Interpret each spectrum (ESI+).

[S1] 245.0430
77.0395 44
103.0552 42
105.0706 57
115.0540 376 C9H7+ loss of C4H2O5
116.0561 37
121.0283 154 C7H5O2+ loss of C6H4O3
133.0651 98
143.0499 111
160.0518 38 C10H8O2+•
161.0578 67
201.0514 42
217.0497 245 C12H9O4+ loss of CO
218.0504 75
245.0439 999 C13H9O5+ precursor
Call: Composition C13H9O5+; not identified further. A better scan would help confirm this. RT = 6.8 min.
Structure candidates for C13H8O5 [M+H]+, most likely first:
- 0.15 7,8-Dihydroxy-1-methylnaphtho[2,3-c]furan-4,9-dione, Cc1occ2c1C(=O)c1c(ccc(O)c1O)C2=O
- 0.07 Urolithin C, O=c1oc2cc(O)ccc2c2cc(O)c(O)cc12
- 0.07 3,4,8-trihydroxybenzo[c]chromen-6-one, O=c1oc2c(O)c(O)ccc2c2ccc(O)cc12
- 0.05 Naphtho[2,3-c]furan-4,9-dione, 5,8-dihydroxy-1-methyl-, Cc1occ2c1C(=O)c1c(O)ccc(O)c1C2=O
- 0.04 urolithin M7, O=c1oc2cc(O)ccc2c2c(O)cc(O)cc12
- 0.62 other

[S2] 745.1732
123.0440 999 C7H7O2+
127.0387 999 C6H7O3+
135.0444 277 C8H7O2+
139.0384 328 C7H7O3+
167.0340 538 C8H7O4+
247.0589 204 C13H11O5+
257.0411 300
271.0584 450 C15H11O5+
273.0771 186
275.0537 405 C14H11O6+
287.0545 510 C15H11O6+
289.0649 171
409.0887 285 C22H17O8+
457.1112 193 C23H21O10+
Call: C38H33O16+; most likely C38H32O16 as [M+H]+. No structure assigned. RT = 6.8 min

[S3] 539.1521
85.0285 99 C4H5O2+
97.0282 106 C5H5O2+
127.0389 143 C6H7O3+
130.0517 63
145.0485 111 C6H9O4+
331.0952 89 C21H15O4+
358.0856 72
359.0873 293
360.0936 192
362.0768 261 C21H14O6+•
363.0796 106
376.0922 71
377.1011 999 C22H17O6+ loss of C6H10O5
378.1032 250
Call: C28H27O11+; most likely C28H26O11 as [M+H]+. No structure assigned. A better scan would help confirm this. RT = 6.9 min

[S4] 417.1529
97.0263 41
115.0521 64
117.0696 47 C9H9+
122.0179 46
124.0483 46
155.0619 84
167.0700 999 C9H11O3+
168.0739 70
173.0590 67 C11H9O2+
181.0479 164
233.0849 72
387.1416 124 C21H23O7+ loss of CH2O
388.1451 51
417.1554 254 C22H25O8+ precursor
Call: C22H25O8+; most likely C22H24O8 as [M+H]+. No structure assigned. A better scan would help confirm this. RT = 6.9 min

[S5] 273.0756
45.0332 124 C2H5O+
65.0389 117 C5H5+
68.9964 175 C3HO2+
79.0535 106 C6H7+ loss of C9H6O5
95.0456 115
97.0617 91
105.0441 148
120.9834 126
123.0435 999 C7H7O2+ loss of C8H6O3
124.0443 140
139.0434 113
147.0435 135 C9H7O2+ loss of C6H6O3
153.0420 95
245.1273 95
Call: Tentative composition C15H13O5+. RT = 7.1 min

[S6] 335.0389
69.0323 74
97.0291 148 C5H5O2+
121.0684 94
125.9043 86
137.0215 94
153.0175 999 C7H5O4+ loss of C8H6O5
154.0214 131
187.0393 71 C11H7O3+ loss of C4H4O6
189.0626 64
205.1593 86
215.0325 247 C12H7O4+ loss of C3H4O5
243.0291 151 C13H7O5+ loss of C2H4O4
271.0219 469
317.0274 138 C15H9O8+ loss of H2O
Call: C15H11O9+; most likely C15H10O9 as [M+H]+. No structure assigned. A better scan would help confirm this. RT = 7.2 min

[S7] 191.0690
91.0537 723 C7H7+ loss of C4H4O3
102.0450 223
105.0430 338
115.0536 707 C9H7+ loss of C2H4O3
116.0586 182
117.0687 347 C9H9+ loss of C2H2O3
121.0641 667 C8H9O+ loss of C3H2O2
145.0644 632 C10H9O+ loss of CH2O2
147.0439 334 C9H7O2+ loss of C2H4O
161.0590 231 C10H9O2+ loss of CH2O
163.0753 334 C10H11O2+ loss of CO
173.0611 235
176.0482 454
191.0689 999 C11H11O3+ precursor
Call: C11H11O3+; most likely C11H10O3 as [M+H]+. No structure assigned. RT = 7.3 min

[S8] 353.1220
69.0340 278 C4H5O+
81.0335 144 C5H5O+
85.0273 165 C4H5O2+
97.0276 190 C5H5O2+
109.0291 115 C6H5O2+
121.0654 139 C8H9O+
145.0650 115 C10H9O+
176.0468 332 C10H8O3+•
187.0774 130
190.0605 118
191.0707 999 C11H11O3+ loss of C6H10O5
192.0733 115
203.0675 112
227.0707 174 C14H11O3+ loss of C3H10O5
Call: C17H21O8+; most likely C17H20O8 as [M+H]+. No structure assigned. RT = 7.3 min

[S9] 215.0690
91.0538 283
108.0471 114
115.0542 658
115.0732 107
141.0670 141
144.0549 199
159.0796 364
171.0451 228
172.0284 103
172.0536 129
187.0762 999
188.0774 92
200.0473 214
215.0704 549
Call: Composition C13H11O3+; not identified further. A better scan would help confirm this. RT = 7.3 min

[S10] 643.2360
93.0339 142 C6H5O+
149.0575 121
151.0732 95
167.0704 999 C9H11O3+
168.0729 236
173.0584 296 C11H9O2+
177.0522 105
181.0490 519 C9H9O4+
205.0847 109 C12H13O3+
233.0828 125
235.1028 97
385.1288 217 C21H21O7+
495.3919 129
643.2410 599 C33H39O13+ precursor
Call: Tentative composition C33H39O13+. RT = 7.3 min

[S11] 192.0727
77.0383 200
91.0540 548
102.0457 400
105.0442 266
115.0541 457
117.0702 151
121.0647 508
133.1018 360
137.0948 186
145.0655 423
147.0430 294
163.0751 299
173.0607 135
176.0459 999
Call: C11H11O3+; most likely C11H10O3 as [M+H]+. No structure assigned. What was isolated is the M+1 isotope of that ion. RT = 7.4 min

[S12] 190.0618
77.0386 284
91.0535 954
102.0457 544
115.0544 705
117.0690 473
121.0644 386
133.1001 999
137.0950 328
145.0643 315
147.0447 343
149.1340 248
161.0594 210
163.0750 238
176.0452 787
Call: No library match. No formula scored well. Low-mass fragments fit 117.0690 C9H9+, 115.0544 C9H7+, 91.0535 C7H7+, 77.0386 C6H5+. RT = 7.4 min

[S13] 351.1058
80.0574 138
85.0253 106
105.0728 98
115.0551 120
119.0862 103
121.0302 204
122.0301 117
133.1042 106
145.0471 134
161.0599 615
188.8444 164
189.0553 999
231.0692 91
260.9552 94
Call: Tentative composition C17H19O8+. A better scan would help confirm this. RT = 7.4 min

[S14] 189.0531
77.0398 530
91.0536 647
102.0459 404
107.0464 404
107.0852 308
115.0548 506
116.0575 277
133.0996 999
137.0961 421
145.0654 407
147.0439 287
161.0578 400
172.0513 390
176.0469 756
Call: Composition C11H9O3+; not identified further. A better scan would help confirm this. Much of the strong signal is not assigned to this ion. RT = 7.4 min

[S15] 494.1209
84.0445 619 C4H6NO+
204.0628 302
216.0646 999
217.0336 227 C8H9O7+
217.0688 239
228.0663 505
244.0423 519 C13H10NO2S+
245.0280 415 C9H9O8+
262.0530 441 C13H12NO3S+
347.0707 919
365.0790 827 C16H17N2O6S+ loss of C5H7NO3
419.0891 848 C19H19N2O7S+ loss of C2H5NO2
420.1026 223 C18H18N3O9+ loss of C3H6S
494.1233 317 C21H24N3O9S+ precursor
Call: Tentative composition C21H24N3O9S+. RT = 7.5 min.
Structure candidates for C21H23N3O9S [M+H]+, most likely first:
- 0.12 CC1=C(SCC(NC(=O)CCC(N)C(=O)O)C(=O)NCC(=O)O)C(=O)c2c(O)cccc2C1=O
- 0.88 other

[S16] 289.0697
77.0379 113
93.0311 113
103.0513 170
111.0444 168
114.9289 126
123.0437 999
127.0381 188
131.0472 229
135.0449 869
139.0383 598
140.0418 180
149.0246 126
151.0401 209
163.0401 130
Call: Composition C15H13O6+; not identified further. A better scan would help confirm this. RT = 7.5 min

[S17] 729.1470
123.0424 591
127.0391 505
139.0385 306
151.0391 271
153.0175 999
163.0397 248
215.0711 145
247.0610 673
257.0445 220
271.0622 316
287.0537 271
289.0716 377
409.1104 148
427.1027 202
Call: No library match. No formula scored well. Low-mass fragments fit 127.0391 C6H7O3+. RT = 7.5 min

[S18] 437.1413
107.0487 999 C7H7O+
108.0562 80
193.0503 120
205.0481 82 C11H9O4+
205.0723 100
227.0744 96 C7H15O8+
287.0925 107
308.0602 176
317.1031 260
341.1004 317 C19H17O6+ loss of C2H8O4
342.0978 80
353.1031 124 C20H17O6+ loss of CH8O4
372.0934 80
374.0684 79
Call: Tentatively Nothofagin, O=C(CCc1ccc(O)cc1)c1c(O)cc(O)c(C2OC(CO)C(O)C(O)C2O)c1O or a related isomer (C21H24O10, [M+H]+). RT = 7.5 min.
Structure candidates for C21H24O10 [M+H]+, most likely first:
- 0.14 Nothofagin, O=C(CCc1ccc(O)cc1)c1c(O)cc(O)c(C2OC(CO)C(O)C(O)C2O)c1O
- 0.14 Phloridzin, O=C(CCc1ccc(O)cc1)c1c(O)cc(O)cc1OC1OC(CO)C(O)C(O)C1O
- 0.72 other

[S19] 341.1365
129.0691 160 C10H9+
137.0599 999 C8H9O2+
175.0731 220
187.0741 253 C12H11O2+ loss of C8H10O3
188.0809 153
191.0859 234 C15H11+ loss of C5H10O5
203.0833 291
219.0793 184 C16H11O+ loss of C4H10O4
220.0927 151
231.0809 231 C17H11O+ loss of C3H10O4
250.0636 194
271.0954 331 C16H15O4+ loss of C4H6O
291.1032 232
323.1269 232 C20H19O4+ loss of H2O
Call: Tentatively pinoresinol, COc1cc(C2OCC3C(c4ccc(O)c(OC)c4)OCC23)ccc1O or a related isomer (C20H22O6, [M+H-H2O]+). RT = 7.6 min.
Structure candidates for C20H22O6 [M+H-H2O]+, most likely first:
- 0.31 pinoresinol, COc1cc(C2OCC3C(c4ccc(O)c(OC)c4)OCC23)ccc1O
- 0.10 COc1ccc(C2OCC3C(c4ccc(OC)c(O)c4)OCC23)cc1O
- 0.06 COc1ccc(C2OCC3C(c4ccc(O)c(OC)c4)OCC23)cc1O
- 0.06 COc1cc(C2c3cc(O)c(OC)cc3CC3C(O)OCC23)ccc1O
- 0.47 other

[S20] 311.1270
49.9052 202
122.0376 174
137.0597 999 C8H9O2+ loss of C11H10O2
161.0592 176 C10H9O2+ loss of C9H10O2
187.0748 335 C12H11O2+ loss of C7H8O2
189.0689 353 C15H9+ loss of C4H10O4
190.0762 330 C15H10+•
192.0857 192
208.0888 186 C15H12O+•
219.0817 189
231.0844 181
251.1065 605 C17H15O2+ loss of C2H4O2
279.1016 189 C18H15O3+ loss of CH4O
311.1303 376 C19H19O4+ precursor
Call: C19H19O4+; most likely C19H18O4 as [M+H]+. No structure assigned. RT = 7.6 min.
Structure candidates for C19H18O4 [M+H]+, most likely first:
- 0.12 COc1ccc(C=C2C(=O)CCc3c(OC)cccc32)cc1O
- 0.05 COc1ccc2c(c1)CCC(=O)C2=Cc1ccc(OC)c(O)c1
- 0.05 COc1ccc2c(c1)CCC(=Cc1ccc(OC)c(O)c1)C2=O
- 0.05 COc1ccc2c(c1)CCC(=Cc1ccc(O)c(OC)c1)C2=O
- 0.04 COc1ccc2c(c1)CCC(=O)C2=Cc1ccc(O)c(OC)c1
- 0.69 other

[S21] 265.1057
102.0464 189 C8H6+•
115.0541 882 C9H7+ loss of C5H10O5
117.0708 547
128.0625 369 C10H8+•
130.0404 356 C9H6O+•
145.0635 714 C10H9O+ loss of C4H8O4
155.0594 168
156.0569 193 C11H8O+•
173.0591 999 C11H9O2+ loss of C3H8O3
174.0612 182
190.0635 234
203.0688 231 C12H11O3+ loss of C2H6O2
205.0847 489 C12H13O3+ loss of C2H4O2
217.0873 440
Call: Tentative composition C14H17O5+. RT = 7.8 min.
Structure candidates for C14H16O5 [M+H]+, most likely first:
- 0.37 COC(=O)C=CC=Cc1cc(OC)c(O)c(OC)c1
- 0.63 other

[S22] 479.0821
85.0278 126 C4H5O2+
87.0332 37
95.0119 34
107.0502 38
113.0239 54 C5H5O3+
125.0940 35
137.0206 33
141.0169 34
149.1371 39
159.0271 68
229.0458 35
303.0497 999 C15H11O7+ loss of C6H8O6
304.0543 220
317.0667 59
Call: Likely Quercetin-3-O-glucuronide, O=C(O)C1OC(Oc2c(-c3ccc(O)c(O)c3)oc3cc(O)cc(O)c3c2=O)C(O)C(O)C1O or a close isomer (C21H18O13, [M+H]+). A better scan would help confirm this. RT = 7.8 min.
Structure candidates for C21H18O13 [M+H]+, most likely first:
- 0.23 Quercetin-3-O-glucuronide, O=C(O)C1OC(Oc2c(-c3ccc(O)c(O)c3)oc3cc(O)cc(O)c3c2=O)C(O)C(O)C1O
- 0.77 other

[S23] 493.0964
71.0116 81 C3H3O2+
84.0447 112
85.0284 256 C4H5O2+
113.0225 296 C5H5O3+
130.0487 77
173.0447 435 C7H9O5+
216.0647 207
245.0249 159
262.0577 130
303.0504 999 C15H11O7+ loss of C7H10O6
304.0547 224
317.0642 140 C16H13O7+ loss of C6H8O6
347.0706 115
365.0803 155
Call: C22H21O13+; most likely C22H20O13 as [M+H]+. No structure assigned. A better scan would help confirm this. RT = 8.0 min

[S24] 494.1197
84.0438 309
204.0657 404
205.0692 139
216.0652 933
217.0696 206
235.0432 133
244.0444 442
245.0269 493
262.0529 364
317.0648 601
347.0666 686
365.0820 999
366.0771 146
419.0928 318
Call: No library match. No formula scored well. Low-mass fragments fit 84.0438 C4H6NO+. RT = 8.2 min

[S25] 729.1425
105.0685 154
123.0448 291
127.0389 335 C6H7O3+
139.0399 249
153.0170 999 C7H5O4+
163.0372 491
247.0636 189
271.0581 347 C15H11O5+
275.0521 163
287.0528 291 C15H11O6+
291.0718 107 C11H15O9+
411.1068 156 C22H19O8+
433.0938 128
729.1506 149 C37H29O16+ precursor
Call: Tentative composition C37H29O16+. RT = 8.3 min

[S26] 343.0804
123.0467 76
131.0479 103 C9H7O+
139.0390 999 C7H7O3+
140.0444 128
150.0836 76
153.1225 73
177.0581 116
205.0511 494
223.0754 78 C15H11O2+ loss of C3H4O5
251.0673 132
257.0454 72
297.0772 117
310.0461 88
325.0715 207 C18H13O6+ loss of H2O
Call: Tentative composition C18H15O7+. A better scan would help confirm this. RT = 8.5 min

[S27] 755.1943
123.0446 828 C7H7O2+
127.0389 832 C6H7O3+
139.0387 531 C7H7O3+
163.0389 484 C9H7O3+
177.0543 999 C10H9O3+
247.0611 309
271.0604 299 C15H11O5+
275.0567 311
287.0554 557 C15H11O6+
289.0711 669 C15H13O6+
301.0738 299
409.0886 383
427.1032 334 C22H19O9+
467.1436 405
Call: C40H35O15+; most likely C40H34O15 as [M+H]+. No structure assigned. RT = 8.5 min.
Structure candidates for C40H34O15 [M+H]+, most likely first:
- 0.19 COc1cc(C=CC(=O)OC2Cc3c(O)cc(O)c(C4c5c(O)cc(O)cc5OC(c5ccc(O)c(O)c5)C4O)c3OC2c2ccc(O)c(O)c2)ccc1O (in silico)
- 0.81 other

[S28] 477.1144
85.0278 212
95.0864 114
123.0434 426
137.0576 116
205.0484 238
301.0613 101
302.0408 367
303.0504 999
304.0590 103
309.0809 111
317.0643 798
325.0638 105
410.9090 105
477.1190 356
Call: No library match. No formula scored well. Low-mass fragments fit 85.0278 C4H5O2+. RT = 8.5 min

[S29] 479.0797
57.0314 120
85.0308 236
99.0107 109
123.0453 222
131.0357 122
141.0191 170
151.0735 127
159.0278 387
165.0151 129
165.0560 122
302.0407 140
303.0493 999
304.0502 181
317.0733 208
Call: Likely Quercetin-3-O-glucuronide, O=C(O)C1OC(Oc2c(-c3ccc(O)c(O)c3)oc3cc(O)cc(O)c3c2=O)C(O)C(O)C1O or a close isomer (C21H18O13, [M+H]+). RT = 8.6 min

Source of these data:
Organism or sample type: Nepenthes x ventrata
Instrument: Bruker Daltonics maXis series
Preparation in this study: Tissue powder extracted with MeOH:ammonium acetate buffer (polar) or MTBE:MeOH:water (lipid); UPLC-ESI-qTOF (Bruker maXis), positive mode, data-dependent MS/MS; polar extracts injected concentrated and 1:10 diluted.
Sample: material: leaf blade; extract: polar (methanol buffer); treatment: untreated (no prey); method: concentrated injection, positive mode; time: 72 h
Study: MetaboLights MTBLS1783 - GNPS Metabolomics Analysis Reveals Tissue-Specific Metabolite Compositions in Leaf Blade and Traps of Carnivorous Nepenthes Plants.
Tags: GNPS Metabolomics MetaboLights
Repository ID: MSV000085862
